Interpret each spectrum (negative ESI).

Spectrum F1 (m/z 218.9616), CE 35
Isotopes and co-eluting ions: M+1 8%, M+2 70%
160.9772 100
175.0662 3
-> Ion formula probably C8H5Cl2O3-. Some main peaks are unassigned, so the spectrum may be mixed. It comes off at 2826 s.

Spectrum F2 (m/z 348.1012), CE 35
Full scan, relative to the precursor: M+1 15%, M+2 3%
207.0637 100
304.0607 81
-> [M-H]- of C16H19N3O4S; a weak lead is Ampicillin, CC1(C)SC2C(NC(=O)C(N)c3ccccc3)C(=O)N2C1C(=O)O or something close to it. A better scan would help confirm this. (p = 0.68). It comes off at 2826 s.
Chance of each structure for C16H19N3O4S [M-H]-: Ampicillin, CC1(C)SC2C(NC(=O)C(N)c3ccccc3)C(=O)N2C1C(=O)O (0.68) | Penicillin T, CC1(C)SC2C(NC(=O)Cc3ccc(N)cc3)C(=O)N2C1C(=O)O (0.03) | something else (0.29)

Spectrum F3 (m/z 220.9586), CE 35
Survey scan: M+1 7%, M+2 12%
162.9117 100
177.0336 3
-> Ion formula C8H5Cl2O3-; adduct and structure open. The selected precursor is its M+2 isotope peak. It comes off at 2826 s.

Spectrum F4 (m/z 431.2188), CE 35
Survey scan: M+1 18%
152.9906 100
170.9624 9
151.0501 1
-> Tentatively the lipid LPA 18:3 (C21H37O7P, [M-H]-). (p = 0.62). It comes off at 2827 s.

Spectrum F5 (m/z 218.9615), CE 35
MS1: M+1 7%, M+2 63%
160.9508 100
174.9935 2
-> Ion formula C8H5Cl2O3-; adduct and structure open. A better scan would help confirm this. Some main peaks are unassigned, so the spectrum may be mixed. It comes off at 2827 s.

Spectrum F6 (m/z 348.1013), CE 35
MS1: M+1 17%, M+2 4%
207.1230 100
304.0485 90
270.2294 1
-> Ion formula probably C16H18N3O4S-. A better scan would help confirm this. Some main peaks are unassigned, so the spectrum may be mixed. It comes off at 2828 s.

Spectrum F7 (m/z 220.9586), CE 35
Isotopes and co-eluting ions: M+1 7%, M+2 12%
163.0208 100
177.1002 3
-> Ion formula probably C8H5Cl2O3-. The selected precursor is its M+2 isotope peak. It comes off at 2828 s.

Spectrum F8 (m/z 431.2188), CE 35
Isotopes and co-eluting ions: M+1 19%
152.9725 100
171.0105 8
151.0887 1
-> Ion formula probably C21H36O7P-. A better scan would help confirm this. Some main peaks are unassigned, so the spectrum may be mixed. It comes off at 2829 s.

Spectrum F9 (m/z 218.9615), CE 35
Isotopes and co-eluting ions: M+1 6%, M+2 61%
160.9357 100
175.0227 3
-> Ion formula C8H5Cl2O3-; adduct and structure open. A better scan would help confirm this. Some main peaks are unassigned, so the spectrum may be mixed. It comes off at 2829 s.

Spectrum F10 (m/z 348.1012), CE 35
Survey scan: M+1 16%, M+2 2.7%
207.0398 100 C9H7N2O4-
304.0223 85
270.1697 1
-> [M-H]- of C16H19N3O4S; a weak lead is Ampicillin, CC1(C)SC2C(NC(=O)C(N)c3ccccc3)C(=O)N2C1C(=O)O or something close to it. A better scan would help confirm this. (p = 0.68). It comes off at 2830 s.
Chance of each structure for C16H19N3O4S [M-H]-: Ampicillin, CC1(C)SC2C(NC(=O)C(N)c3ccccc3)C(=O)N2C1C(=O)O (0.68) | Penicillin T, CC1(C)SC2C(NC(=O)Cc3ccc(N)cc3)C(=O)N2C1C(=O)O (0.03) | something else (0.29)

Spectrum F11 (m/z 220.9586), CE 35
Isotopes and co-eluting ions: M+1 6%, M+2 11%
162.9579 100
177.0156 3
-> Ion formula C8H5Cl2O3-; adduct and structure open. The selected precursor is its M+2 isotope peak. It comes off at 2830 s.

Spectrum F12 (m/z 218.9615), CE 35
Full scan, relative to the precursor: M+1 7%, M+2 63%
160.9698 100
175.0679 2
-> Ion formula C8H5Cl2O3-; adduct and structure open. A better scan would help confirm this. Some main peaks are unassigned, so the spectrum may be mixed. It comes off at 2831 s.

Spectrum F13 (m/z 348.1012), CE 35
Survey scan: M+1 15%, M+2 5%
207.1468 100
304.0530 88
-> Ion formula probably C16H18N3O4S-. A better scan would help confirm this. Some main peaks are unassigned, so the spectrum may be mixed. It comes off at 2831 s.

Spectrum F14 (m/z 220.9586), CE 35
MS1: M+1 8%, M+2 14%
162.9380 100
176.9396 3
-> Ion formula probably C8H5Cl2O3-. The selected precursor is its M+2 isotope peak. It comes off at 2832 s.

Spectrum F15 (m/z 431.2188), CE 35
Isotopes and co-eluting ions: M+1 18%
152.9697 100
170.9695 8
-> Ion formula probably C21H36O7P-. A better scan would help confirm this. Some main peaks are unassigned, so the spectrum may be mixed. It comes off at 2832 s.

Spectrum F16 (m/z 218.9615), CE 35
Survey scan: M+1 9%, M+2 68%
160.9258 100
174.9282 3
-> Ion formula C8H5Cl2O3-; adduct and structure open. A better scan would help confirm this. Some main peaks are unassigned, so the spectrum may be mixed. It comes off at 2833 s.

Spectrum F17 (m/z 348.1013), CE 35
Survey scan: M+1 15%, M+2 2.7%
207.0588 100 C10H11N2OS-
304.0181 85
-> [M-H]- of C16H19N3O4S; a weak lead is Ampicillin, CC1(C)SC2C(NC(=O)C(N)c3ccccc3)C(=O)N2C1C(=O)O or something close to it. A better scan would help confirm this. (p = 0.68). It comes off at 2833 s.
Chance of each structure for C16H19N3O4S [M-H]-: Ampicillin, CC1(C)SC2C(NC(=O)C(N)c3ccccc3)C(=O)N2C1C(=O)O (0.68) | Penicillin T, CC1(C)SC2C(NC(=O)Cc3ccc(N)cc3)C(=O)N2C1C(=O)O (0.03) | something else (0.29)

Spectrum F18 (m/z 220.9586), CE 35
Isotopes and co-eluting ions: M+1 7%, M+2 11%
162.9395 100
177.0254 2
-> Ion formula probably C8H5Cl2O3-. The selected precursor is its M+2 isotope peak. It comes off at 2833 s.

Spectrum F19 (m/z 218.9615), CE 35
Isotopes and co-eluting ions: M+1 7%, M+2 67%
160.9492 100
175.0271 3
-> Ion formula probably C8H5Cl2O3-. Some main peaks are unassigned, so the spectrum may be mixed. It comes off at 2834 s.

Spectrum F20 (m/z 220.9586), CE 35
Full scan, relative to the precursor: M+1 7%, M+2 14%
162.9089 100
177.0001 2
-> Ion formula C8H5Cl2O3-; adduct and structure open. The selected precursor is its M+2 isotope peak. It comes off at 2835 s.

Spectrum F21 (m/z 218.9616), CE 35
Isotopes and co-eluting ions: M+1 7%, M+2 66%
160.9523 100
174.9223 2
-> Ion formula C8H5Cl2O3-; adduct and structure open. A better scan would help confirm this. Some main peaks are unassigned, so the spectrum may be mixed. It comes off at 2836 s.

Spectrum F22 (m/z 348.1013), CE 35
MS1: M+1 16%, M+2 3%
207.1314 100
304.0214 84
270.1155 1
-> Ion formula probably C16H18N3O4S-. A better scan would help confirm this. Some main peaks are unassigned, so the spectrum may be mixed. It comes off at 2837 s.

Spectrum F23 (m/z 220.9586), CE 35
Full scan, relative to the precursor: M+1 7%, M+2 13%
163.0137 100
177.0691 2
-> Ion formula probably C8H5Cl2O3-. The selected precursor is its M+2 isotope peak. It comes off at 2837 s.

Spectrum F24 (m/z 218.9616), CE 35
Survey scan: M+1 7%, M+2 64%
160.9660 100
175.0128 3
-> Ion formula C8H5Cl2O3-; adduct and structure open. A better scan would help confirm this. Some main peaks are unassigned, so the spectrum may be mixed. It comes off at 2838 s.

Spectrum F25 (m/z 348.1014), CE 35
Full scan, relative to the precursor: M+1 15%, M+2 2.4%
207.0125 100 C10H7O3S-
304.0761 86 C14H14N3O3S- loss of C2H4O
-> [M-H]- of C16H19N3O4S; a weak lead is Ampicillin, CC1(C)SC2C(NC(=O)C(N)c3ccccc3)C(=O)N2C1C(=O)O or something close to it. A better scan would help confirm this. (p = 0.68). It comes off at 2838 s.
Chance of each structure for C16H19N3O4S [M-H]-: Ampicillin, CC1(C)SC2C(NC(=O)C(N)c3ccccc3)C(=O)N2C1C(=O)O (0.68) | Penicillin T, CC1(C)SC2C(NC(=O)Cc3ccc(N)cc3)C(=O)N2C1C(=O)O (0.03) | something else (0.29)

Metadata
Listed for the study as a whole: Jatropha curcas, blank sample
Instrument: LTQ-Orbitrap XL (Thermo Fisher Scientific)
Sample: organism: Jatropha curcas; dev stage: stage 2; tissue: fruit; isolate: KDRI2022_SE15_JC0002
Study: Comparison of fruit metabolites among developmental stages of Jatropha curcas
